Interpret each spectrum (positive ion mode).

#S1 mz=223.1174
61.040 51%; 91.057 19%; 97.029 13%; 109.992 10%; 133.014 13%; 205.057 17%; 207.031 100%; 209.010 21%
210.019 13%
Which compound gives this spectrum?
Reads as siloxane background ion. This scan alone may not settle the call. RT = 96 s

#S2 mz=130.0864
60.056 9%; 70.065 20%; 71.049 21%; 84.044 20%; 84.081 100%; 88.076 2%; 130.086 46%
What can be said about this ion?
[M+H]+ of C6H11NO2; best candidate, uncertain: Pipecolic acid, O=C(O)C1CCCCN1. RT = 91 s.
Chance of each structure for C6H11NO2 [M+H]+: Pipecolic acid, O=C(O)C1CCCCN1 0.67; something else 0.33
Assigned peaks: 130.086 precursor; 84.081 C5H10N+ (loss of CH2O2); 84.044 C4H6NO+ (loss of C2H6O); 71.049 C4H7O+ (loss of C2H5NO); 70.065 C4H8N+ (loss of C2H4O2)

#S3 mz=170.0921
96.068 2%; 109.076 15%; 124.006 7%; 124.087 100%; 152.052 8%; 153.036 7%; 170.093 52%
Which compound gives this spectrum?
Likely 1-Methyl-L-histidine, Cn1cnc(CC(N)C(=O)O)c1 (C7H11N3O2, [M+H]+). RT = 93 s.
Chance of each structure for C7H11N3O2 [M+H]+: 1-Methyl-L-histidine, Cn1cnc(CC(N)C(=O)O)c1 0.78; 3-methylhistidine, Cn1cncc1CC(N)C(=O)O 0.04; something else 0.18
Assigned peaks: 170.093 precursor; 124.087 C6H10N3+ (loss of CH2O2); 109.076 C6H9N2+ (loss of CH3NO2)

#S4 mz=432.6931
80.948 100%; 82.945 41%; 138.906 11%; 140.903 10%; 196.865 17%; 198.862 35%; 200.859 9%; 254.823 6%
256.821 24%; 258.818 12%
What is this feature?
Reads as inorganic or metal-containing ion. RT = 89 s

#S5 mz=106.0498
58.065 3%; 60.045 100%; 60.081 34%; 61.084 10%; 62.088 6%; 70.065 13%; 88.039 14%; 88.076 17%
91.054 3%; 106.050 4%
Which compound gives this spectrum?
[M+H]+ of C3H7NO3; best candidate, uncertain: SERINE, NC(CO)C(=O)O. Likely class: Carboxylic acids and derivatives. RT = 94 s.
Chance of each structure for C3H7NO3 [M+H]+: SERINE, NC(CO)C(=O)O 0.67; something else 0.33
Assigned peaks: 106.050 precursor; 88.039 C3H6NO2+ (loss of H2O); 60.045 C2H6NO+ (loss of CH2O2)

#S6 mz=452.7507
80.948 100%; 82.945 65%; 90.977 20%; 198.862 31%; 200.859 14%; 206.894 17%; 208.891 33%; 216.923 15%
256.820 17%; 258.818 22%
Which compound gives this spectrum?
Reads as inorganic or metal-containing ion. RT = 90 s

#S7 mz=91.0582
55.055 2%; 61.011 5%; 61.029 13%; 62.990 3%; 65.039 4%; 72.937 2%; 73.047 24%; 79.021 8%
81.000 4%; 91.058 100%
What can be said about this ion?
Reads as siloxane background ion. This scan alone may not settle the call. RT = 94 s

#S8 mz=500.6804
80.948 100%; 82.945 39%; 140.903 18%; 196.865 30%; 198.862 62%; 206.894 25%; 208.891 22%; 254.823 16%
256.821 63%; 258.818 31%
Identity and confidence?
Reads as inorganic or metal-containing ion. RT = 90 s

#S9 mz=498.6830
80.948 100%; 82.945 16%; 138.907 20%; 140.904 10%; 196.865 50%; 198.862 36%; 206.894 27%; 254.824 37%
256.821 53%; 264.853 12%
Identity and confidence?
Reads as inorganic or metal-containing ion. RT = 89 s

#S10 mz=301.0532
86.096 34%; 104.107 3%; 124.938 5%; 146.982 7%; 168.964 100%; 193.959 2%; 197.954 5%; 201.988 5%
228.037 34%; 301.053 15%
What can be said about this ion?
Reads as inorganic or metal-containing ion. RT = 92 s

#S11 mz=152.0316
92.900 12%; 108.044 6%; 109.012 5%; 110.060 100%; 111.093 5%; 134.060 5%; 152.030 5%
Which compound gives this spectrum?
Ion formula C5H7NNaO3+; adduct and structure open. Another ion of the same compound would help confirm this. RT = 94 s

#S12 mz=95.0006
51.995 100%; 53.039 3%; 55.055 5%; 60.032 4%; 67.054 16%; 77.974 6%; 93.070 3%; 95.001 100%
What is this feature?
Tentatively chlorourea, NC(=O)NCl or a related isomer (CH3ClN2O, [M+H]+). Likely class: Carboxylic acids and derivatives. RT = 98 s.
Chance of each structure for CH3ClN2O [M+H]+: chlorourea, NC(=O)NCl 0.45; something else 0.55
Assigned peaks: 95.001 precursor; 77.974 CHClNO+ (loss of NH3)

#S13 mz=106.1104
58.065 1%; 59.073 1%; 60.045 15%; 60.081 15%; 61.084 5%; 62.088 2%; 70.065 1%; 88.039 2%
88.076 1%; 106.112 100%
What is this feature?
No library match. No confident formula. Low-mass fragments fit 60.081 C3H10N+. RT = 95 s

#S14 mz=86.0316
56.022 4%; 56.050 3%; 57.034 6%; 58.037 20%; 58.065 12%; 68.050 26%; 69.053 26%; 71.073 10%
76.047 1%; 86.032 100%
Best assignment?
Ion formula C4H5O2+; adduct and structure open. What was isolated is the M+1 isotope of that ion. RT = 97 s

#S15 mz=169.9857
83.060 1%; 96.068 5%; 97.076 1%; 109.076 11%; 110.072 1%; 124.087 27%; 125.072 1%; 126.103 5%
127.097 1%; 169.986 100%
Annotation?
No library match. No confident formula. RT = 91 s

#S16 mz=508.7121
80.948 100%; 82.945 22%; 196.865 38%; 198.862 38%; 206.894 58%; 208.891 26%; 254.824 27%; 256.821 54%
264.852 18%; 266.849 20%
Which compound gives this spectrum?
Reads as inorganic or metal-containing ion. RT = 90 s

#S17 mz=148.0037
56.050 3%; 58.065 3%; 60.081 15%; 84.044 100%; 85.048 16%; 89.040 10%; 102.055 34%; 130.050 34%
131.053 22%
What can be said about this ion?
Ion formula C2H7NNaO3S+; adduct and structure open. This scan alone may not settle the call. RT = 94 s

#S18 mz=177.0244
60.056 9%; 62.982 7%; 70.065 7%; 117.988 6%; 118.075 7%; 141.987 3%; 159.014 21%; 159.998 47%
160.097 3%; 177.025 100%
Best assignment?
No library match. Tentative formulas, best first: C4H6FN4OS+ (score 0.78, explains 38%). If right, neutral C4H5FN4OS, [M+H]+. Assuming C4H6FN4OS+: fragments: 159.998 C4H3FN3OS+, 159.014 C4H4FN4S+, 141.987 C4HFN3S+. Neutral losses: NH3 to 159.998, H2O to 159.014. RT = 93 s

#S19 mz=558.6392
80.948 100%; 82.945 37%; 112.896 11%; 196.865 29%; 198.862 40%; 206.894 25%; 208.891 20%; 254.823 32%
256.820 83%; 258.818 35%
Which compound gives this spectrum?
Reads as inorganic or metal-containing ion. RT = 90 s

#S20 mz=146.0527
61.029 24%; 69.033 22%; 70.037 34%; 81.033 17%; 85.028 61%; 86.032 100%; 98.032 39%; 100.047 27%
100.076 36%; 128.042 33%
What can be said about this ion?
Ion formula C6H9O4+; adduct and structure open. What was isolated is the M+1 isotope of that ion. RT = 97 s

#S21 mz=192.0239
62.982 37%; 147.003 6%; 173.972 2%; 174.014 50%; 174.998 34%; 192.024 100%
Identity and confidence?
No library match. No confident formula. Neutral losses: NH3 to 174.998, H2O to 174.014, CH3NO to 147.003, C5H7NO3 to 62.982. RT = 98 s

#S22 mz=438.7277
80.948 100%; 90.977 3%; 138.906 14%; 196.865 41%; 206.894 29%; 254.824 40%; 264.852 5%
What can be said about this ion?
Reads as inorganic or metal-containing ion. RT = 90 s

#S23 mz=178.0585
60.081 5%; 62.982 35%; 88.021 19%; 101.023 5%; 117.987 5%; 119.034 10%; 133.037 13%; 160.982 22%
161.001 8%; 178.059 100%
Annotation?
Ion formula C6H9N3NaO2+; adduct and structure open. RT = 93 s

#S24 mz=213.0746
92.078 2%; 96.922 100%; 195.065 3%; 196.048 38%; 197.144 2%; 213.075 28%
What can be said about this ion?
Ion formula C6H14KN4O2+; adduct and structure open. Another ion of the same compound would help confirm this. Some main peaks are unassigned, so the spectrum may be mixed. RT = 91 s

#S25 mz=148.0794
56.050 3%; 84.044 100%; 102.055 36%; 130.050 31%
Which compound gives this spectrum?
Likely Glutamine, NC(=O)CCC(N)C(=O)O (C5H10N2O3, [M+H]+). Likely class: Carboxylic acids and derivatives. What was isolated is the M+1 isotope of that ion. RT = 97 s

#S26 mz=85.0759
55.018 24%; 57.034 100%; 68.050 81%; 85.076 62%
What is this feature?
Likely formula C4H8N2 ([M+H]+, ion C4H9N2+). RT = 97 s

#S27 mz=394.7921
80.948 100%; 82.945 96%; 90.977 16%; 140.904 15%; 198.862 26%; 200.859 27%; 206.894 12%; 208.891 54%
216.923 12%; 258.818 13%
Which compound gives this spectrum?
Reads as inorganic or metal-containing ion. RT = 90 s

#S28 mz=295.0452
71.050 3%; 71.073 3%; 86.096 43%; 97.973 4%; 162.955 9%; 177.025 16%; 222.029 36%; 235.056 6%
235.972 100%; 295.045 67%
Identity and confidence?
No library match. No confident formula. Neutral losses: C3H9N to 235.972. Low-mass fragments fit 86.096 C5H12N+. Often a marker: 86.096 (leucine or isoleucine immonium); isomers are possible. RT = 92 s

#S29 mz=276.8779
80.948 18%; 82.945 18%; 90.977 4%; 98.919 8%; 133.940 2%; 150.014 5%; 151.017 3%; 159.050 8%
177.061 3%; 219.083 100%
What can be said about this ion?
Reads as inorganic or metal-containing ion. This scan alone may not settle the call. RT = 91 s

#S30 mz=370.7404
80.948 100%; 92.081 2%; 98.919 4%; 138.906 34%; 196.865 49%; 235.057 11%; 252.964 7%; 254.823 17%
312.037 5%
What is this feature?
Reads as inorganic or metal-containing ion. RT = 90 s

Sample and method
Organism: Homo sapiens
Material: serum
Method: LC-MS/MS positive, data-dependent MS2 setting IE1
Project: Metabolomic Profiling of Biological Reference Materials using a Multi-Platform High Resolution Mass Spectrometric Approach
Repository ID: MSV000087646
